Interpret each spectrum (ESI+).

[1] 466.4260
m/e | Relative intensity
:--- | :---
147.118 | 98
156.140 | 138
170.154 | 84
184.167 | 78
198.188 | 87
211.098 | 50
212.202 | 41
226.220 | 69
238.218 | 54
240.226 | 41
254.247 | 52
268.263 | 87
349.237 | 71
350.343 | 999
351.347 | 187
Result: Tentative formulas, best first: C29H56NO3+ 0.56. The first would be C29H55NO3 as [M+H]+. If C29H56NO3+: peaks explained: 350.343 C23H44NO+, 268.263 C17H34NO+, 254.247 C16H32NO+, 170.154 C10H20NO+. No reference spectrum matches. RT 353 s.

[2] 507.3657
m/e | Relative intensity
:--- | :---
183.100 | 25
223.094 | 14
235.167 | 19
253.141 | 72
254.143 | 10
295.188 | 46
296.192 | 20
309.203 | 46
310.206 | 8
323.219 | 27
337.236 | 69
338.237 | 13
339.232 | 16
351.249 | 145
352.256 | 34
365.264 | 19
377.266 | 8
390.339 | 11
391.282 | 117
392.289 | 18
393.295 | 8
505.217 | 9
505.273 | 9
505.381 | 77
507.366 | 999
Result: Tentative composition C28H52NaO6+. This scan alone may not settle the call. RT 359 s.
Assigned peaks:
- m/z 507.366 C28H52NaO6+ (precursor)
- m/z 391.282 C22H40NaO4+
- m/z 377.266 C21H38NaO4+
- m/z 365.264 C20H38NaO4+
- m/z 351.249 C19H36NaO4+
- m/z 337.236 C20H33O4+
- m/z 323.219 C17H32NaO4+
- m/z 309.203 C16H30NaO4+
- m/z 295.188 C15H28NaO4+
- m/z 253.141 C12H22NaO4+
- m/z 235.167 C13H24NaO2+
- m/z 223.094 C10H16NaO4+

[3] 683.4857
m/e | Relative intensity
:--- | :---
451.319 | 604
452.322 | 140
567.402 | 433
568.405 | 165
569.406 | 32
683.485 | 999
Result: Tentative composition C40H68NaO7+. Another ion of the same compound would help confirm this. RT 361 s.
Assigned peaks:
- m/z 683.485 C40H68NaO7+ (precursor)
- m/z 567.402 C34H56NaO5+
- m/z 451.319 C28H44NaO3+

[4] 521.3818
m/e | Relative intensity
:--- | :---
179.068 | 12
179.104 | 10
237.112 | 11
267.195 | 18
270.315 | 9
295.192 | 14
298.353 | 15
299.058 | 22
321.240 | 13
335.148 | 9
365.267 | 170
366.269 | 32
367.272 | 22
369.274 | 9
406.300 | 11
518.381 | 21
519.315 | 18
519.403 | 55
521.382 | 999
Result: C29H54NaO6+; most likely C29H54O6 as [M+Na]+. No structure assigned. This scan alone may not settle the call. RT 385 s.
Assigned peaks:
- m/z 521.382 C29H54NaO6+ (precursor)
- m/z 321.240 C18H34NaO3+
- m/z 267.195 C16H27O3+
- m/z 237.112 C13H17O4+
- m/z 179.104 C9H16NaO2+
- m/z 179.068 C8H12NaO3+

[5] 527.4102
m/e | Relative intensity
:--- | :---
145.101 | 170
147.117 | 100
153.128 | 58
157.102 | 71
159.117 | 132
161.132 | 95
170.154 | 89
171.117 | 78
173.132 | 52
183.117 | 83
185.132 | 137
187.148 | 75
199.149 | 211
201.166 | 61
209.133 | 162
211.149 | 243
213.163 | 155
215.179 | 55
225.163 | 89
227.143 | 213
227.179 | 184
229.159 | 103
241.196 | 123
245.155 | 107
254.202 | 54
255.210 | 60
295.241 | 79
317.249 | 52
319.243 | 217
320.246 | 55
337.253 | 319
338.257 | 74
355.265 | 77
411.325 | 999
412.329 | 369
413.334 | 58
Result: Tentative composition C34H55O4+. RT 361 s.
Assigned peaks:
- m/z 411.325 C28H43O2+
- m/z 337.253 C24H33O+
- m/z 295.241 C22H31+
- m/z 255.210 C19H27+
- m/z 241.196 C18H25+
- m/z 229.159 C16H21O+
- m/z 227.179 C17H23+
- m/z 227.143 C16H19O+
- m/z 225.163 C17H21+
- m/z 215.179 C16H23+
- m/z 213.163 C16H21+
- m/z 211.149 C16H19+
- m/z 187.148 C14H19+
- m/z 185.132 C14H17+
- m/z 183.117 C14H15+
- m/z 173.132 C13H17+
- m/z 171.117 C13H15+
- m/z 161.132 C12H17+
- m/z 159.117 C12H15+
- m/z 157.102 C12H13+
- m/z 153.128 C10H17O+
- m/z 147.117 C11H15+
- m/z 145.101 C11H13+

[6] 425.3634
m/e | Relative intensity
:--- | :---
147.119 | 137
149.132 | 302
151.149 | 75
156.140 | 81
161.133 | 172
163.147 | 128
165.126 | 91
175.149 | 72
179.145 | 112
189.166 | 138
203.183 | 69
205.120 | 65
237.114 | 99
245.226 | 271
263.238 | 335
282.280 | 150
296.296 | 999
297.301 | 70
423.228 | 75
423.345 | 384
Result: Tentative composition C26H49O4+. Some main peaks are unassigned, so the spectrum may be mixed. RT 382 s.

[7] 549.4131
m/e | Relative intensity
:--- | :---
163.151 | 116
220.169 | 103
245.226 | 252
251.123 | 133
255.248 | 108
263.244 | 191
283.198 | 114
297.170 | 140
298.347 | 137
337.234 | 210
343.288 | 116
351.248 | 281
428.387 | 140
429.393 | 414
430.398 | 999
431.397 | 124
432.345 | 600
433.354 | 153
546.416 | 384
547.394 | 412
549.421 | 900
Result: Tentative composition C31H58NaO6+. This scan alone may not settle the call. RT 383 s.

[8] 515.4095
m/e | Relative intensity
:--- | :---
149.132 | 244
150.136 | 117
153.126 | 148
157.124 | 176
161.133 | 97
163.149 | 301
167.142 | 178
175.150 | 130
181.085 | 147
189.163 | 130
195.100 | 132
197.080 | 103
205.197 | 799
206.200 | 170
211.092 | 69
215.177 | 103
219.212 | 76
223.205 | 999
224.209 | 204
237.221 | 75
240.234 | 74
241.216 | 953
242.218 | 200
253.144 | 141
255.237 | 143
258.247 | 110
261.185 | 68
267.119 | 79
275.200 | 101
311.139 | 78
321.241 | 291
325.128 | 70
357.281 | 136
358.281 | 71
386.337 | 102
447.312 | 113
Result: Tentative composition C33H55O4+. RT 363 s.
Assigned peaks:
- m/z 321.241 C20H33O3+
- m/z 275.200 C18H27O2+
- m/z 261.185 C17H25O2+
- m/z 253.144 C14H21O4+
- m/z 241.216 C15H29O2+
- m/z 237.221 C16H29O+
- m/z 223.205 C15H27O+
- m/z 197.080 C10H13O4+
- m/z 195.100 C11H15O3+
- m/z 189.163 C14H21+
- m/z 181.085 C10H13O3+
- m/z 167.142 C11H19O+
- m/z 163.149 C12H19+
- m/z 161.133 C12H17+
- m/z 149.132 C11H17+

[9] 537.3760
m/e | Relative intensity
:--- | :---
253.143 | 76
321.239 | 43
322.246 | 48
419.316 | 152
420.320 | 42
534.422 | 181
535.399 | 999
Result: The ion is C29H54NaO7+. This scan alone may not settle the call. Some main peaks are unassigned, so the spectrum may be mixed. RT 354 s.

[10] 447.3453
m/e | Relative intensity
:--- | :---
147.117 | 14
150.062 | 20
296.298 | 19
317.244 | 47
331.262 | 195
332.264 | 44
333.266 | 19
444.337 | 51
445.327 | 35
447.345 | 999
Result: Tentative composition C28H47O4+. This scan alone may not settle the call. RT 381 s.

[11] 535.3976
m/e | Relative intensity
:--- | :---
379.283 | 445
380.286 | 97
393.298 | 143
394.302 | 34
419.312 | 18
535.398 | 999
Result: Tentative composition C30H56NaO6+. RT 365 s.
Assigned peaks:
- m/z 535.398 C30H56NaO6+ (precursor)
- m/z 419.312 C24H44NaO4+

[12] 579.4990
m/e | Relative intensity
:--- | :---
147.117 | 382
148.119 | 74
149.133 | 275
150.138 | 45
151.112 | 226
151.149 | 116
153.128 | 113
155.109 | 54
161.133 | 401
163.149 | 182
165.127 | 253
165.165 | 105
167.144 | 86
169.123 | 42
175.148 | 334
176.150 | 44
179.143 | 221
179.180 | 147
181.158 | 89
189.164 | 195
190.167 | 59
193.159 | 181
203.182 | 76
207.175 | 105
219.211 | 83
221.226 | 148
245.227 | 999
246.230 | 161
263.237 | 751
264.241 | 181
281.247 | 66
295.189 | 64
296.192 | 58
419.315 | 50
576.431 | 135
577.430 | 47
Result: Tentatively CCCCCCC(O)CC=CCCCCCCCC(=O)OC(CC=CCCCCCCCC(=O)O)CCCCCC or a related isomer (C36H66O5, [M+H]+). RT 380 s.
Ranked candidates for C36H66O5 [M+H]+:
- CCCCCCC(O)CC=CCCCCCCCC(=O)OC(CC=CCCCCCCCC(=O)O)CCCCCC, p=0.10
- CCCCCCC(CC=CCCCCCCCC(=O)O)OC(CC=CCCCCCCCC(=O)O)CCCCCC, p=0.07
- CCCCCC=CCC(CCCCCCCCC(=O)O)OC(CC=CCCCCC)CCCCCCCCC(=O)O, p=0.05
- 10-[(Z)-10-hydroxyoctadec-12-enoyl]oxyoctadec-12-enoic acid, CCCCCC=CCC(O)CCCCCCCCC(=O)OC(CC=CCCCCC)CCCCCCCCC(=O)O, p=0.04
- CCCCCC=CCCC(CCCCCCCC(=O)O)OC(CCC=CCCCCC)CCCCCCCC(=O)O, p=0.03
- something else, p=0.71
Assigned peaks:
- m/z 295.189 C17H27O4+
- m/z 281.247 C18H33O2+
- m/z 263.237 C18H31O+
- m/z 245.227 C18H29+
- m/z 221.226 C16H29+
- m/z 219.211 C16H27+
- m/z 207.175 C14H23O+
- m/z 193.159 C13H21O+
- m/z 189.164 C14H21+
- m/z 181.158 C12H21O+
- m/z 179.143 C12H19O+
- m/z 175.148 C13H19+
- m/z 167.144 C11H19O+
- m/z 165.127 C11H17O+
- m/z 151.149 C11H19+
- m/z 151.112 C10H15O+
- m/z 149.133 C11H17+
- m/z 147.117 C11H15+

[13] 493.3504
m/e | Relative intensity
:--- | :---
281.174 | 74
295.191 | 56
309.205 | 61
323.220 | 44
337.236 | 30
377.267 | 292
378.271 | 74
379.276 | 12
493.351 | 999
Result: Tentative composition C27H50NaO6+. RT 370 s.
Assigned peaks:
- m/z 493.351 C27H50NaO6+ (precursor)
- m/z 377.267 C21H38NaO4+
- m/z 309.205 C18H29O4+
- m/z 295.191 C17H27O4+
- m/z 281.174 C16H25O4+

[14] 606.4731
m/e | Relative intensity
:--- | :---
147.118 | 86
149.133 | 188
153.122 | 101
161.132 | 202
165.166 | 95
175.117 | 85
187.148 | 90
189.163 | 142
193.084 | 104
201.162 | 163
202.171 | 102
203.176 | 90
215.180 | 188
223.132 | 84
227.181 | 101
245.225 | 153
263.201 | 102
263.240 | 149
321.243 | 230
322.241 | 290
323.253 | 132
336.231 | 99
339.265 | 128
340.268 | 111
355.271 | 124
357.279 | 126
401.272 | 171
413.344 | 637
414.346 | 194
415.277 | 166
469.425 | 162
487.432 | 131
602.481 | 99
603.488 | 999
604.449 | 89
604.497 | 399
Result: Tentative composition C36H64NO6+. RT 380 s.

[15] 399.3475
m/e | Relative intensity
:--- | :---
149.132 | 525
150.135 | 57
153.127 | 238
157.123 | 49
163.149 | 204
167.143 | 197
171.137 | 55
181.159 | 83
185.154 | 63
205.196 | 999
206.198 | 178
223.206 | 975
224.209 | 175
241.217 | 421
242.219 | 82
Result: C24H47O4+; most likely C24H46O4 as [M+H]+. No structure assigned. RT 372 s.
Ranked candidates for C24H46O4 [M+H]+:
- CCCCCCCCCCCCC(CC(=O)O)OC(=O)CCCCCCCC (in silico), p=0.11
- 15-hydroxy pentadecanoic acid-C9:0, CCCCCCCCC(=O)OCCCCCCCCCCCCCCC(=O)O, p=0.04
- 8-nonanoyloxypentadecanoic acid, CCCCCCCCC(=O)OC(CCCCCCC)CCCCCCC(=O)O, p=0.03
- something else, p=0.82
Assigned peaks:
- m/z 241.217 C15H29O2+
- m/z 223.206 C15H27O+
- m/z 205.196 C15H25+
- m/z 185.154 C11H21O2+
- m/z 181.159 C12H21O+
- m/z 171.137 C10H19O2+
- m/z 167.143 C11H19O+
- m/z 163.149 C12H19+
- m/z 157.123 C9H17O2+
- m/z 153.127 C10H17O+
- m/z 149.132 C11H17+

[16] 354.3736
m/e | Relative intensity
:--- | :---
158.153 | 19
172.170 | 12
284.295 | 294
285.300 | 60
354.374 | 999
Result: C23H48NO+; most likely C23H47NO as [M+H]+. No structure assigned. This scan alone may not settle the call. RT 370 s.
Ranked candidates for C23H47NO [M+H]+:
- N,N-dimethylhenicosanamide, CCCCCCCCCCCCCCCCCCCCC(=O)N(C)C, p=0.10
- N-propan-2-ylicosanamide, CCCCCCCCCCCCCCCCCCCC(=O)NC(C)C, p=0.03
- something else, p=0.87
Assigned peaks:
- m/z 354.374 C23H48NO+ (precursor)
- m/z 284.295 C18H38NO+
- m/z 158.153 C9H20NO+

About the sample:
MS platform: maXis
Sample metadata: run type: standard; method: LC-MS/MS, maXis Q-ToF, positive mode; material: synthetic acyl ester mixture with fatty acid C6:0
Data set: Synthetic mixtures of acyl esters
Keywords: acyl esters, lipid
MassIVE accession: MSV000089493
